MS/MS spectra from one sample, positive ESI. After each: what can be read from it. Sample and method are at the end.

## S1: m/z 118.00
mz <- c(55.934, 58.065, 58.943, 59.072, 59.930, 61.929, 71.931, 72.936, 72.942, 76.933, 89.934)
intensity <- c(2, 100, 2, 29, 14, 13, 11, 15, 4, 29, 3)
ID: Likely inorganic or metal-containing ion. This scan alone may not settle the call. Confidence 0.78. RT = 1012 s

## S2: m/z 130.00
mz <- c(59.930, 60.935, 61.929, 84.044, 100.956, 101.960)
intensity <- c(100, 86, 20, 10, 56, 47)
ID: Likely inorganic or metal-containing ion. Confidence 0.80. RT = 1012 s

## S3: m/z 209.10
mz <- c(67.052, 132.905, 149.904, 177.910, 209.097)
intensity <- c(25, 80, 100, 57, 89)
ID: Likely inorganic or metal-containing ion. This scan alone may not settle the call. Confidence 0.78. RT = 1012 s

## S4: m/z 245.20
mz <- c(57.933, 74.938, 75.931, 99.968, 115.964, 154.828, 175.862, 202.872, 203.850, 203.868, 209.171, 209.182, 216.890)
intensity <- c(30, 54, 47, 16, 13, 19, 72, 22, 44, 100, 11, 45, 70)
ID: Likely inorganic or metal-containing ion. Confidence 0.80. RT = 1012 s

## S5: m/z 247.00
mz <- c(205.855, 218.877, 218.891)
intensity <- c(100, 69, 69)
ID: Likely inorganic or metal-containing ion. This scan alone may not settle the call. Confidence 0.78. RT = 1012 s

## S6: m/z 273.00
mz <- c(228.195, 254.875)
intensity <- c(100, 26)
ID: Likely inorganic or metal-containing ion. This scan alone may not settle the call. Confidence 0.78. RT = 1013 s

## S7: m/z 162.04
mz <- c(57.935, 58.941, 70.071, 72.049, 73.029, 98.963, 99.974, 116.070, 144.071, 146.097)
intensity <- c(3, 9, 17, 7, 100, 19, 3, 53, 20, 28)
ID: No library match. No formula scored well. RT = 1013 s

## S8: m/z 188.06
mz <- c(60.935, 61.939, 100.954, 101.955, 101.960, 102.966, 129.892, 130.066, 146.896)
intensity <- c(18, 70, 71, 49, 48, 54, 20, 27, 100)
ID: Likely inorganic or metal-containing ion. Confidence 0.80. RT = 1013 s

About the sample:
Mass spectrometer: ABI Sciex 5600 TripleTOF
Preparation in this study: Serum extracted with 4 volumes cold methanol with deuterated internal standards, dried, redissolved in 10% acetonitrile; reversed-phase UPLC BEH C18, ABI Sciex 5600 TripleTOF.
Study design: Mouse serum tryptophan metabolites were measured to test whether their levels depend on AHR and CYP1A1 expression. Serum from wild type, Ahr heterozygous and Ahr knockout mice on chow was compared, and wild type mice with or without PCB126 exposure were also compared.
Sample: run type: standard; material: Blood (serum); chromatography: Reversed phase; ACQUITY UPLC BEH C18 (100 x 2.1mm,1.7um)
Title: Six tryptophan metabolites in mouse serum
